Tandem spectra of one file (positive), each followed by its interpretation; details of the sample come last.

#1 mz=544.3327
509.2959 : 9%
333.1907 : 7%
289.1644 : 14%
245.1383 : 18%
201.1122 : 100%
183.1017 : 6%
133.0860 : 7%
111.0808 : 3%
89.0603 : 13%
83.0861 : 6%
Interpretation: [M+NH4]+ of C24H46O12; best candidate, uncertain: O=C(CCCCCCC(=O)OCCOCCOCCOCCO)OCCOCCOCCOCCO. Likely class: Fatty Acyls. tR 366 s.
Possible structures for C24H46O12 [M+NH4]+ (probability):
0.62 O=C(CCCCCCC(=O)OCCOCCOCCOCCO)OCCOCCOCCOCCO
0.38 none of these
Assigned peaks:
m/z 83.0861 C6H11+
m/z 89.0603 C4H9O2+
m/z 133.0860 C6H13O3+
m/z 183.1017 C10H15O3+
m/z 201.1122 C10H17O4+
m/z 245.1383 C12H21O5+
m/z 289.1644 C14H25O6+
m/z 509.2959 C24H45O11+

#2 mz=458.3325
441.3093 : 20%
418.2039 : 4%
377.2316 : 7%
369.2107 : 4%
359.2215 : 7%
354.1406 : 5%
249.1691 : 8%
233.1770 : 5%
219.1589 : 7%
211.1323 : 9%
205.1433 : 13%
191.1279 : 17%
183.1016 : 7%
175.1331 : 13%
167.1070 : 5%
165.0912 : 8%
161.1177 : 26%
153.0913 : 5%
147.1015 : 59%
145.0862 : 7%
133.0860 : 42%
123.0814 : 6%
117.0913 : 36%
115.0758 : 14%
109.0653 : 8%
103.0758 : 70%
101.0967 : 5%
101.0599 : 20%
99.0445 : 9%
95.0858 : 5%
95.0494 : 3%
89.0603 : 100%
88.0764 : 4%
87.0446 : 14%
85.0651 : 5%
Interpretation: Likely formula C21H44O9 ([M+NH4]+, ion C21H48NO9+). Likely class: Organooxygen compounds. tR 357 s.
Assigned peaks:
m/z 85.0651 C5H9O+
m/z 87.0446 C4H7O2+
m/z 89.0603 C4H9O2+
m/z 95.0858 C7H11+
m/z 99.0445 C5H7O2+
m/z 101.0599 C5H9O2+
m/z 101.0967 C6H13O+
m/z 103.0758 C5H11O2+
m/z 109.0653 C7H9O+
m/z 115.0758 C6H11O2+
m/z 117.0913 C6H13O2+
m/z 123.0814 C8H11O+
m/z 133.0860 C6H13O3+
m/z 145.0862 C7H13O3+
m/z 147.1015 C7H15O3+
m/z 153.0913 C9H13O2+
m/z 161.1177 C8H17O3+
m/z 165.0912 C10H13O2+
m/z 167.1070 C10H15O2+
m/z 175.1331 C9H19O3+
m/z 183.1016 C10H15O3+
m/z 191.1279 C9H19O4+
m/z 205.1433 C10H21O4+
m/z 219.1589 C11H23O4+

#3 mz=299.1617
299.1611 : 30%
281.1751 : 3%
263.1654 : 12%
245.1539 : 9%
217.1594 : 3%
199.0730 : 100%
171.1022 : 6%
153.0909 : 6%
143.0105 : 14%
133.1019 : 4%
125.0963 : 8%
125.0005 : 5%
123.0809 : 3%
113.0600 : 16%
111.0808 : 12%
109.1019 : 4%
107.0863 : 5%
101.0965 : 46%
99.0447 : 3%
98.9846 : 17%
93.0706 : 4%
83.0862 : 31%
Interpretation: [M+H]+ of C12H27O6P; best candidate, uncertain: Bis(2-butoxyethyl) hydrogen phosphate, CCCCOCCOP(=O)(O)OCCOCCCC. Likely class: Organic phosphoric acids and derivatives. tR 369 s.
Possible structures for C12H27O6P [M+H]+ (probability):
0.58 Bis(2-butoxyethyl) hydrogen phosphate, CCCCOCCOP(=O)(O)OCCOCCCC
0.42 none of these
Assigned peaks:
m/z 83.0862 C6H11+
m/z 98.9846 H4O4P+
m/z 101.0965 C6H13O+
m/z 107.0863 C8H11+
m/z 111.0808 C7H11O+
m/z 113.0600 C6H9O2+
m/z 125.0005 C2H6O4P+
m/z 125.0963 C8H13O+
m/z 143.0105 C2H8O5P+
m/z 153.0909 C9H13O2+
m/z 171.1022 C9H15O3+
m/z 199.0730 C6H16O5P+
m/z 299.1611 precursor

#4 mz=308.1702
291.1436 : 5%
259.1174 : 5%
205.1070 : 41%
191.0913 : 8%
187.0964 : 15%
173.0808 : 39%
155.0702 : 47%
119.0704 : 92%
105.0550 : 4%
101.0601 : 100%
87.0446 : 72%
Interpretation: [M+NH4]+ of C13H22O7; best candidate, uncertain: COC(=O)CC(C)OC(=O)CC(C)OC(=O)CC(C)O. Likely class: Carboxylic acids and derivatives. tR 373 s.
Possible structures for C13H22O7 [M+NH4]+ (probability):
0.51 COC(=O)CC(C)OC(=O)CC(C)OC(=O)CC(C)O
0.49 none of these
Assigned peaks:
m/z 87.0446 C4H7O2+
m/z 101.0601 C5H9O2+
m/z 105.0550 C4H9O3+
m/z 119.0704 C5H11O3+
m/z 155.0702 C8H11O3+
m/z 173.0808 C8H13O4+
m/z 187.0964 C9H15O4+
m/z 191.0913 C8H15O5+
m/z 205.1070 C9H17O5+
m/z 259.1174 C12H19O6+
m/z 291.1436 C13H23O7+

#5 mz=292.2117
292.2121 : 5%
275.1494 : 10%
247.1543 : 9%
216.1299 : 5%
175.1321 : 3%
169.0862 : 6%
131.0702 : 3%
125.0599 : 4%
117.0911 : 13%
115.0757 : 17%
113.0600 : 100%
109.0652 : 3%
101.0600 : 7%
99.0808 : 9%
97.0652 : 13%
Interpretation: Likely formula C14H26O5 ([M+NH4]+, ion C14H30NO5+). tR 362 s.
Assigned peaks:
m/z 97.0652 C6H9O+
m/z 99.0808 C6H11O+
m/z 101.0600 C5H9O2+
m/z 113.0600 C6H9O2+
m/z 115.0757 C6H11O2+
m/z 117.0911 C6H13O2+
m/z 125.0599 C7H9O2+
m/z 247.1543 C12H23O5+
m/z 292.2121 precursor

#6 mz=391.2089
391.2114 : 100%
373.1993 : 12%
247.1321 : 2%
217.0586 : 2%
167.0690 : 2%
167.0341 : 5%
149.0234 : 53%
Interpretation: Tentative composition C20H32NaO6+. tR 376 s.
Assigned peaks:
m/z 149.0234 C8H5O3+
m/z 167.0341 C8H7O4+
m/z 373.1993 C20H30NaO5+
m/z 391.2114 precursor

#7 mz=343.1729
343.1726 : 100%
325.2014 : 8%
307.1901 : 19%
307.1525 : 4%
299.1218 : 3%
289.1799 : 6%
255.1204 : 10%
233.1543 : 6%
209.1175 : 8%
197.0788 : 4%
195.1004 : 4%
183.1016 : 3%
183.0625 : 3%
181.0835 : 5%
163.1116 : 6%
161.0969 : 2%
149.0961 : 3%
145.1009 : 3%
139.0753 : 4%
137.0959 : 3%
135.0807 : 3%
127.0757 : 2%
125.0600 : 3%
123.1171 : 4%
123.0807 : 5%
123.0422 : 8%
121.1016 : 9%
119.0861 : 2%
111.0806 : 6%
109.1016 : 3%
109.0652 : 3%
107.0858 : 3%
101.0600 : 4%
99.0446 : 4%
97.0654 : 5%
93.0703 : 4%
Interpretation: Composition C15H28NaO7+; not identified further. This ion alone may not settle the call. tR 357 s.
Assigned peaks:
m/z 93.0703 C7H9+
m/z 97.0654 C6H9O+
m/z 99.0446 C5H7O2+
m/z 101.0600 C5H9O2+
m/z 107.0858 C8H11+
m/z 109.0652 C7H9O+
m/z 109.1016 C8H13+
m/z 111.0806 C7H11O+
m/z 119.0861 C9H11+
m/z 121.1016 C9H13+
m/z 123.0422 C5H8NaO2+
m/z 123.0807 C8H11O+
m/z 123.1171 C9H15+
m/z 125.0600 C7H9O2+
m/z 127.0757 C7H11O2+
m/z 135.0807 C9H11O+
m/z 137.0959 C9H13O+
m/z 139.0753 C8H11O2+
m/z 145.1009 C11H13+
m/z 149.0961 C10H13O+
m/z 161.0969 C11H13O+
m/z 163.1116 C11H15O+
m/z 181.0835 C8H14NaO3+
m/z 183.0625 C7H12NaO4+
m/z 183.1016 C10H15O3+
m/z 195.1004 C9H16NaO3+
m/z 197.0788 C8H14NaO4+
m/z 209.1175 C12H17O3+
m/z 255.1204 C11H20NaO5+
m/z 343.1726 precursor

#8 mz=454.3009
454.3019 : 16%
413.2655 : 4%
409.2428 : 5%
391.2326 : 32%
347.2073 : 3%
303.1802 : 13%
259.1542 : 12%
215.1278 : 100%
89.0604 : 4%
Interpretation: Likely formula C21H40O9 ([M+NH4]+, ion C21H44NO9+). tR 381 s.
Assigned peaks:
m/z 89.0604 C4H9O2+
m/z 215.1278 C11H19O4+
m/z 391.2326 C19H35O8+
m/z 454.3019 precursor

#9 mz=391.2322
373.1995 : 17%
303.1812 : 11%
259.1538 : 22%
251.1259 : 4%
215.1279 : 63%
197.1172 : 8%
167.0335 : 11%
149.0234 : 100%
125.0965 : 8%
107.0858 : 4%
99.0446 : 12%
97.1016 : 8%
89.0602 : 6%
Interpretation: Likely formula C19H34O8 ([M+H]+, ion C19H35O8+). tR 382 s.
Possible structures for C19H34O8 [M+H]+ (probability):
0.16 O=C1CCCCCCCC(=O)OCCOCCOCCOCCOCCO1 (in silico)
0.84 none of these
Assigned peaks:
m/z 89.0602 C4H9O2+
m/z 97.1016 C7H13+
m/z 99.0446 C5H7O2+
m/z 125.0965 C8H13O+
m/z 149.0234 C8H5O3+
m/z 167.0335 C8H7O4+
m/z 197.1172 C11H17O3+
m/z 215.1279 C11H19O4+
m/z 259.1538 C13H23O5+
m/z 303.1812 C15H27O6+

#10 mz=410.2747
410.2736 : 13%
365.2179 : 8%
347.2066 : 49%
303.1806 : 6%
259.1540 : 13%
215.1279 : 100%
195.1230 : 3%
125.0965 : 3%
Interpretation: Likely formula C19H36O8 ([M+NH4]+, ion C19H40NO8+). tR 372 s.
Assigned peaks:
m/z 215.1279 C11H19O4+
m/z 347.2066 C17H31O7+
m/z 365.2179 C17H33O8+
m/z 410.2736 precursor

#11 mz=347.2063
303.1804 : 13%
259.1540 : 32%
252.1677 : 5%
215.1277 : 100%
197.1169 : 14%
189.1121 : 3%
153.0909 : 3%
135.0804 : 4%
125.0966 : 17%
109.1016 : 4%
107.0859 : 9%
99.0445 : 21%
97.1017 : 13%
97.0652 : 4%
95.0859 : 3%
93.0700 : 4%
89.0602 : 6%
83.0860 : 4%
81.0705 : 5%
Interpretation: Tentatively 1,4,7,10,13-pentaoxacyclodocosane-14,22-dione, O=C1CCCCCCCC(=O)OCCOCCOCCOCCO1 or a related isomer (C17H30O7, [M+H]+). tR 375 s.
Possible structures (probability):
0.27 1,4,7,10,13-pentaoxacyclodocosane-14,22-dione, O=C1CCCCCCCC(=O)OCCOCCOCCOCCO1 as [M+H]+
0.06 bis[2-(2-hydroxyethoxy)ethyl] nonanedioate, O=C(CCCCCCCC(=O)OCCOCCO)OCCOCCO as [M+H-H2O]+
0.67 none of these
Assigned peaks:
m/z 81.0705 C6H9+
m/z 83.0860 C6H11+
m/z 89.0602 C4H9O2+
m/z 97.1017 C7H13+
m/z 99.0445 C5H7O2+
m/z 107.0859 C8H11+
m/z 109.1016 C8H13+
m/z 125.0966 C8H13O+
m/z 197.1169 C11H17O3+
m/z 215.1277 C11H19O4+
m/z 259.1540 C13H23O5+
m/z 303.1804 C15H27O6+

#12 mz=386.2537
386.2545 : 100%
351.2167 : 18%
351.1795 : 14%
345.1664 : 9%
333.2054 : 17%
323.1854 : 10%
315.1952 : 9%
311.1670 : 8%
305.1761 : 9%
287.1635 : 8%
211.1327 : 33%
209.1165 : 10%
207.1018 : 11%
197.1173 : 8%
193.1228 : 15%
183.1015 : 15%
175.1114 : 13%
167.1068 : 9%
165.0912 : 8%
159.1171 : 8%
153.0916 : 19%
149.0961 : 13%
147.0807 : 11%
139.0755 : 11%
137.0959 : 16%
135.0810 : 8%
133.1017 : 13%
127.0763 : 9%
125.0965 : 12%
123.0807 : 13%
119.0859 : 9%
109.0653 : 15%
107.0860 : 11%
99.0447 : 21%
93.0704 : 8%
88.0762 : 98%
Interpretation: Tentative composition C20H36NO6+. tR 386 s.
Assigned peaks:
m/z 88.0762 C4H10NO+
m/z 93.0704 C7H9+
m/z 99.0447 C5H7O2+
m/z 107.0860 C8H11+
m/z 109.0653 C7H9O+
m/z 119.0859 C9H11+
m/z 123.0807 C8H11O+
m/z 125.0965 C8H13O+
m/z 127.0763 C7H11O2+
m/z 133.1017 C10H13+
m/z 135.0810 C9H11O+
m/z 137.0959 C9H13O+
m/z 139.0755 C8H11O2+
m/z 147.0807 C10H11O+
m/z 149.0961 C10H13O+
m/z 153.0916 C9H13O2+
m/z 159.1171 C12H15+
m/z 165.0912 C10H13O2+
m/z 167.1068 C10H15O2+
m/z 175.1114 C12H15O+
m/z 183.1015 C10H15O3+
m/z 193.1228 C12H17O2+
m/z 197.1173 C11H17O3+
m/z 207.1018 C12H15O3+
m/z 211.1327 C12H19O3+
m/z 305.1761 C18H25O4+
m/z 315.1952 C20H27O3+
m/z 323.1854 C18H27O5+
m/z 351.2167 C20H31O5+
m/z 386.2545 precursor

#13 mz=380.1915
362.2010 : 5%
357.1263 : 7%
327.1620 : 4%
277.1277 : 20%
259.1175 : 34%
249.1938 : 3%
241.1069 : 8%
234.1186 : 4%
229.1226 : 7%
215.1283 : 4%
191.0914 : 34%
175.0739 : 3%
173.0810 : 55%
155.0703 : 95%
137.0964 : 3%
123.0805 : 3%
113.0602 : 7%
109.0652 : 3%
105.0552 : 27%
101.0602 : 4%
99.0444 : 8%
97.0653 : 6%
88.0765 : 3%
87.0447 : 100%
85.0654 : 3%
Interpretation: Tentatively CC(O)CC(=O)OC(C)CC(=O)OC(C)CC(=O)OC(C)CC(=O)O or a related isomer (C16H26O9, [M+NH4]+). Likely class: Carboxylic acids and derivatives. tR 374 s.
Possible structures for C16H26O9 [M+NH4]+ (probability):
0.33 CC(O)CC(=O)OC(C)CC(=O)OC(C)CC(=O)OC(C)CC(=O)O
0.67 none of these
Assigned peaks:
m/z 87.0447 C4H7O2+
m/z 97.0653 C6H9O+
m/z 99.0444 C5H7O2+
m/z 105.0552 C4H9O3+
m/z 113.0602 C6H9O2+
m/z 155.0703 C8H11O3+
m/z 173.0810 C8H13O4+
m/z 191.0914 C8H15O5+
m/z 229.1226 C15H17O2+
m/z 259.1175 C12H19O6+

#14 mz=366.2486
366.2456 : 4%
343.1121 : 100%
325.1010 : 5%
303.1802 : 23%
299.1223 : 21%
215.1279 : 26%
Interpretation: Tentative composition C17H36NO7+. This ion alone may not settle the call. Some main peaks are unassigned, so the spectrum may be mixed. tR 361 s.

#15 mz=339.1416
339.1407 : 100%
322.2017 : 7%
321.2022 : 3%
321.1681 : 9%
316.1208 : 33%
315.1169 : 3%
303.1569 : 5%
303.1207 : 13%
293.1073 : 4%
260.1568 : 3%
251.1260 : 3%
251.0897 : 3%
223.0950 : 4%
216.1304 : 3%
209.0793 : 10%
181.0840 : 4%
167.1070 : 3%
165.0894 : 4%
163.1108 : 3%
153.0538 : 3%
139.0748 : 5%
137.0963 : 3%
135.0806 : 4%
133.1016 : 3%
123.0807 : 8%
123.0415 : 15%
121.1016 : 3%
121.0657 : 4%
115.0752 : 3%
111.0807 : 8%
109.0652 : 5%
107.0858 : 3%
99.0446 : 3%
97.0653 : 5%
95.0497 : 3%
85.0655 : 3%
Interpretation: Tentative composition C15H24NaO7+. tR 357 s.
Assigned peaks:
m/z 85.0655 C5H9O+
m/z 95.0497 C6H7O+
m/z 97.0653 C6H9O+
m/z 99.0446 C5H7O2+
m/z 107.0858 C8H11+
m/z 109.0652 C7H9O+
m/z 111.0807 C7H11O+
m/z 115.0752 C6H11O2+
m/z 121.0657 C8H9O+
m/z 121.1016 C9H13+
m/z 123.0415 C5H8NaO2+
m/z 123.0807 C8H11O+
m/z 133.1016 C10H13+
m/z 135.0806 C9H11O+
m/z 137.0963 C9H13O+
m/z 139.0748 C8H11O2+
m/z 165.0894 C8H14NaO2+
m/z 167.1070 C10H15O2+
m/z 181.0840 C8H14NaO3+
m/z 209.0793 C9H14NaO4+
m/z 223.0950 C10H16NaO4+
m/z 251.0897 C11H16NaO5+
m/z 251.1260 C12H20NaO4+
m/z 339.1407 precursor

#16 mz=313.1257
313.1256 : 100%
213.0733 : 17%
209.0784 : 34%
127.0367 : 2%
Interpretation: [M+Na]+ of C13H22O7; best candidate, uncertain: COC(=O)CC(C)OC(=O)CC(C)OC(=O)CC(C)O. tR 372 s.
Possible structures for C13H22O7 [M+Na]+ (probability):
0.61 COC(=O)CC(C)OC(=O)CC(C)OC(=O)CC(C)O
0.39 none of these
Assigned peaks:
m/z 127.0367 C4H8NaO3+
m/z 209.0784 C9H14NaO4+
m/z 213.0733 C8H14NaO5+
m/z 313.1256 precursor

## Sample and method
Organism: Pseudo-nitzschia delicatissima
Instrument: Q Exactive
This injection: material: cell extract; extract: 20% methanol; method: Q Exactive, positive mode, top5 DDA
Title: Pseudonitzschia Cell Extracts 191228
